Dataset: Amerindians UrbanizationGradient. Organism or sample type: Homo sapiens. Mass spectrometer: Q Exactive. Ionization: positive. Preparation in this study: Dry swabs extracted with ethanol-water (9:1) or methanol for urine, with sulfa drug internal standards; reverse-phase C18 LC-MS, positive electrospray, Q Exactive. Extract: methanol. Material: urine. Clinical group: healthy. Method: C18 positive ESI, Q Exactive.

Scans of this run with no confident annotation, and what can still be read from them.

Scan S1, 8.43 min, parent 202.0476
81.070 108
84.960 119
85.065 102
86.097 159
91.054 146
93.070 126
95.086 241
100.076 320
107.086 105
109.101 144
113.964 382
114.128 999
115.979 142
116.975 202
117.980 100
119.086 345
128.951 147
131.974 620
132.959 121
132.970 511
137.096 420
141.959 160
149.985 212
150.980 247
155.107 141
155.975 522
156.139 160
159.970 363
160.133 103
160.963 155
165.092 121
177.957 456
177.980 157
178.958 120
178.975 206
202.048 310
Best ion formula, uncertain: C9H9NNaO3+. This ion alone may not settle the call. Some main peaks are unassigned, so the spectrum may be mixed.

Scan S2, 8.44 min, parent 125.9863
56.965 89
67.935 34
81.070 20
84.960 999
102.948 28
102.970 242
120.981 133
Reads as calcium adduct ion (CaC3H4NO2+). Confidence 0.65.

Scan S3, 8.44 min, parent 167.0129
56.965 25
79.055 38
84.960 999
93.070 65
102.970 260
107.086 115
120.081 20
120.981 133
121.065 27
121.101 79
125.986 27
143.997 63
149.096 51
Likely inorganic or metal-containing ion. Confidence 0.80.

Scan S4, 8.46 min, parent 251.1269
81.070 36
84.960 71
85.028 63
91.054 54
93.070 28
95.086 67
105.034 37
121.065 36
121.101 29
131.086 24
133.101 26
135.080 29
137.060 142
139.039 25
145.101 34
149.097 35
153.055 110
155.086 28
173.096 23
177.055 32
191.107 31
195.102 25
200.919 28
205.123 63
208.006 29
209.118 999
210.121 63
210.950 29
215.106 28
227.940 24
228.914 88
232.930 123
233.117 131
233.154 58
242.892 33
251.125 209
Best ion formula, uncertain: C14H19O4+. A better scan would help confirm this. Confidence 0.78.
Assigned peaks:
  85.028 C4H5O2+
  91.054 C7H7+
  95.086 C7H11+
  137.060 C8H9O2+
  153.055 C8H9O3+ loss of C6H10O
  205.123 C13H17O2+ loss of CH2O2
  209.118 C12H17O3+ loss of C2H2O
  233.117 C14H17O3+ loss of H2O

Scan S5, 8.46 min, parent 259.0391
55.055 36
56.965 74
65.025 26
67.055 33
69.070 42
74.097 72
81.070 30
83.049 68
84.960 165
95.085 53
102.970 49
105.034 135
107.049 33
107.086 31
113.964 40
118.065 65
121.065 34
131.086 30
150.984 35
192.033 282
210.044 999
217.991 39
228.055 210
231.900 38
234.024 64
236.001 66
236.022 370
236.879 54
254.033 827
Likely metal adduct ion. Confidence 0.66.

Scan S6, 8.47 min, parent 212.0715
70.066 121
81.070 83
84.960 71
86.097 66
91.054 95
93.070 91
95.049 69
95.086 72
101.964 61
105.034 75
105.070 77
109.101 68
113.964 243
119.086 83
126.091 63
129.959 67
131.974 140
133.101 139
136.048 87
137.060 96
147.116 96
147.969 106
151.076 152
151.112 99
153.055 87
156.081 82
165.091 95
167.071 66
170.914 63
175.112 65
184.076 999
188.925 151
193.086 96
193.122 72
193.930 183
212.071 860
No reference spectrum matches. Formula candidates: C13H10NO2+ 0.19. Precursor loses CO to 184.076. Low-mass fragments fit 156.081 C11H10N+, 133.101 C10H13+, 91.054 C7H7+, 70.066 C4H8N+.

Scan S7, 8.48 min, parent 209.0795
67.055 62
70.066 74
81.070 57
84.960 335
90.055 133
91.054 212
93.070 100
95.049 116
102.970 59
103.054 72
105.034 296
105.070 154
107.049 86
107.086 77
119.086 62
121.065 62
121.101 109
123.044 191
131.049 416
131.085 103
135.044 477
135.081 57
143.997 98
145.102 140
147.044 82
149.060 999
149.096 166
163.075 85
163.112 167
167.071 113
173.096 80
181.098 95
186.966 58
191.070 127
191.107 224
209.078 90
Best ion formula, uncertain: C9H14NaO4+. This ion alone may not settle the call. Confidence 0.53.
Assigned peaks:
  67.055 C5H7+
  81.070 C6H9+
  91.054 C7H7+
  93.070 C7H9+
  95.049 C6H7O+
  103.054 C8H7+
  105.034 C7H5O+
  105.070 C8H9+
  107.049 C7H7O+
  107.086 C8H11+
  121.065 C8H9O+ loss of CH5NaO3
  123.044 C7H7O2+ loss of C2H7NaO2
  131.049 C9H7O+ loss of H7NaO3
  135.044 C8H7O2+ loss of CH7NaO2
  135.081 C9H11O+ loss of H3NaO3
  149.060 C9H9O2+ loss of H5NaO2
  167.071 C9H11O3+ loss of H3NaO
  209.078 C9H14NaO4+ precursor

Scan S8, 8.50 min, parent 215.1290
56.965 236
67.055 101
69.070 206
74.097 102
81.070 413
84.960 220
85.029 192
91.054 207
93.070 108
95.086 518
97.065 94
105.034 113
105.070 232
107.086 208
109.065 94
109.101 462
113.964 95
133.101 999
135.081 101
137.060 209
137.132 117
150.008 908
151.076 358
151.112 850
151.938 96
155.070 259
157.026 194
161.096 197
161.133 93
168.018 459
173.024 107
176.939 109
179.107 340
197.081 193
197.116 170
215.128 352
Best ion formula, uncertain: C11H19O4+. A better scan would help confirm this. Confidence 0.90.
Assigned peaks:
  67.055 C5H7+
  69.070 C5H9+
  81.070 C6H9+
  85.029 C4H5O2+
  91.054 C7H7+
  93.070 C7H9+
  95.086 C7H11+
  97.065 C6H9O+
  105.034 C7H5O+
  105.070 C8H9+
  107.086 C8H11+
  109.065 C7H9O+
  109.101 C8H13+
  133.101 C10H13+ loss of CH6O4
  135.081 C9H11O+ loss of C2H8O3
  137.060 C8H9O2+ loss of C3H10O2
  137.132 C10H17+ loss of CH2O4
  151.076 C9H11O2+ loss of C2H8O2
  151.112 C10H15O+ loss of CH2O2 + H2O
  155.070 C8H11O3+ loss of C3H8O
  161.096 C11H13O+ loss of 3 H2O
  179.107 C11H15O2+ loss of 2 H2O
  215.128 C11H19O4+ precursor

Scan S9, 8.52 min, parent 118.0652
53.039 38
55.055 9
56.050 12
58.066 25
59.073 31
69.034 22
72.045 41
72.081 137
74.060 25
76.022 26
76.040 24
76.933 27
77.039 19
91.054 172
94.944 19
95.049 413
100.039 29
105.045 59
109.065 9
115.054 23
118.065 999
Composition C8H8N+; not identified further.

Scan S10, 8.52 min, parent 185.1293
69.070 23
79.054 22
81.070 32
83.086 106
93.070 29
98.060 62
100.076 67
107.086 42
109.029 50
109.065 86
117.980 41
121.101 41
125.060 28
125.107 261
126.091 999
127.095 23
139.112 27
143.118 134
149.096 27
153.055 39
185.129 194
Ion C9H17N2O2+, likely [M+H]+ of C9H16N2O2; structure open. Confidence 0.81.
Ranked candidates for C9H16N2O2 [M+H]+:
  N-[3-(2-oxopyrrolidin-1-yl)propyl]acetamide, CC(=O)NCCCN1CCCC1=O (24%)
  none of these (76%)
Assigned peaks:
  83.086 C6H11+
  98.060 C5H8NO+ loss of C4H9NO
  100.076 C5H10NO+ loss of C4H7NO
  107.086 C8H11+ loss of CH6N2O2
  109.065 C7H9O+ loss of C2H8N2O
  125.107 C7H13N2+ loss of C2H4O2
  126.091 C7H12NO+ loss of C2H5NO
  143.118 C7H15N2O+ loss of C2H2O
  185.129 C9H17N2O2+ precursor

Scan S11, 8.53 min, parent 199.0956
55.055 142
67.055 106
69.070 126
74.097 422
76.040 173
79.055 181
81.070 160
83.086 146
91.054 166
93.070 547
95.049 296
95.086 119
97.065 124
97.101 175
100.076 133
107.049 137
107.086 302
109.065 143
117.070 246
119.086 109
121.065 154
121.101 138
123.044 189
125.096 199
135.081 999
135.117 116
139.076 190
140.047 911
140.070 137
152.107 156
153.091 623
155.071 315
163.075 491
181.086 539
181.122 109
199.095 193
Ion C10H15O4+, likely [M+H]+ of C10H14O4; structure open. Confidence 0.80.
Assigned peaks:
  55.055 C4H7+
  67.055 C5H7+
  69.070 C5H9+
  79.055 C6H7+
  81.070 C6H9+
  83.086 C6H11+
  91.054 C7H7+
  93.070 C7H9+
  95.049 C6H7O+
  95.086 C7H11+
  97.065 C6H9O+
  97.101 C7H13+
  107.049 C7H7O+ loss of C3H8O3
  107.086 C8H11+ loss of C2H4O4
  109.065 C7H9O+ loss of C3H6O3
  117.070 C9H9+ loss of CH6O4
  119.086 C9H11+ loss of CH4O4
  121.065 C8H9O+ loss of C2H6O3
  121.101 C9H13+ loss of CH2O4
  123.044 C7H7O2+ loss of C3H8O2
  125.096 C8H13O+ loss of C2H2O3
  135.081 C9H11O+ loss of CH2O2 + H2O
  139.076 C8H11O2+ loss of C2H4O2
  140.047 C7H8O3+•
  153.091 C9H13O2+ loss of CH2O2
  155.071 C8H11O3+ loss of C2H4O
  163.075 C10H11O2+ loss of 2 H2O
  181.086 C10H13O3+ loss of H2O
  199.095 C10H15O4+ precursor

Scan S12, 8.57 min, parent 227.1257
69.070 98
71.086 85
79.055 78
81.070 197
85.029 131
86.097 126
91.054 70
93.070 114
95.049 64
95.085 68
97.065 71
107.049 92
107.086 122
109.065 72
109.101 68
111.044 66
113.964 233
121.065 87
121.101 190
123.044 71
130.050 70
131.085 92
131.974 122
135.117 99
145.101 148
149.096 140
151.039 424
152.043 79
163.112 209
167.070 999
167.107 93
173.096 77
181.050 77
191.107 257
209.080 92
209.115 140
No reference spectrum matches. Formula: undetermined. Precursor loses H2O to 209.115. Low-mass fragments fit 95.085 C7H11+, 91.054 C7H7+, 86.097 C5H12N+, 71.086 C5H11+, 69.070 C5H9+.

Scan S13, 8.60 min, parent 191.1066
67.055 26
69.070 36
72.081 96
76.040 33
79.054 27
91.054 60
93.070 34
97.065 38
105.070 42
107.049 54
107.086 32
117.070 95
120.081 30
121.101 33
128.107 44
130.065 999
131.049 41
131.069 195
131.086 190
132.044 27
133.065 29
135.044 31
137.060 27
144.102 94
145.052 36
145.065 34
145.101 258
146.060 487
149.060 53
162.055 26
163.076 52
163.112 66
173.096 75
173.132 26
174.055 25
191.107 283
Ion C12H15O2+, likely [M+H]+ of C12H14O2; structure open. Some main peaks are unassigned, so the spectrum may be mixed.

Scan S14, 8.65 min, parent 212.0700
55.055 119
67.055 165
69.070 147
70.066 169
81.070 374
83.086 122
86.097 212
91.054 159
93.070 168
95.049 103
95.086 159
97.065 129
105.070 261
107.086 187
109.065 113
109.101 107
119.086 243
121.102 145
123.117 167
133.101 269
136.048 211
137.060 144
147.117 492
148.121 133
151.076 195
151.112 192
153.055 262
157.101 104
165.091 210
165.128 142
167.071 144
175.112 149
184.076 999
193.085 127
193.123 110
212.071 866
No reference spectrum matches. Formula: undetermined. Precursor loses CO to 184.076. Low-mass fragments fit 133.101 C10H13+, 119.086 C9H11+, 105.070 C8H9+, 93.070 C7H9+, 91.054 C7H7+, 86.097 C5H12N+, 81.070 C6H9+, 70.066 C4H8N+, 69.070 C5H9+, 67.055 C5H7+, 55.055 C4H7+. Often a marker: 91.054 (benzyl or tropylium), 70.066 (proline immonium); isomers are possible.

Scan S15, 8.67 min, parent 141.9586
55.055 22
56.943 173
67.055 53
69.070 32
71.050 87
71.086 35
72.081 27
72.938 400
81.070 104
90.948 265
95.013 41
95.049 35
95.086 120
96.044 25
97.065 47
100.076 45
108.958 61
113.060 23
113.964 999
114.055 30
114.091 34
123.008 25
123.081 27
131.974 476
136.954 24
Likely inorganic or metal-containing ion. Confidence 0.80.
